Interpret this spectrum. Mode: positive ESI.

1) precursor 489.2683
x=201.123 y=100 = C9H17N2O3+
x=243.133 y=81 = C11H19N2O4+
x=242.150 y=63 = C11H20N3O3+
x=215.139 y=42 = C10H19N2O3+
x=197.130 y=35 = C10H17N2O2+
x=229.119 y=35 = C10H17N2O4+
x=245.075 y=27 = C9H13N2O6+
x=260.159 y=27 = C11H22N3O4+
x=132.104 y=27
x=120.084 y=21
x=225.123 y=21 = C11H17N2O3+
x=247.127 y=20 = C10H19N2O5+
x=358.162 y=19 = C20H24NO5+
x=228.137 y=18 = C15H18NO+
Interpretation: Best ion formula, uncertain: C25H37N4O6+. Another ion of the same compound would help confirm this. Retention time: 3.5 min.

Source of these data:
Sample origin: Homo sapiens
Acquired on: maXis
This injection: extract: ethyl acetate and methanol; material: sputum; clinical group: cystic fibrosis; method: Bruker maXis Impact II, C18 reversed-phase LC-MS/MS
Dataset: Longitudinal CF Sputum Samples
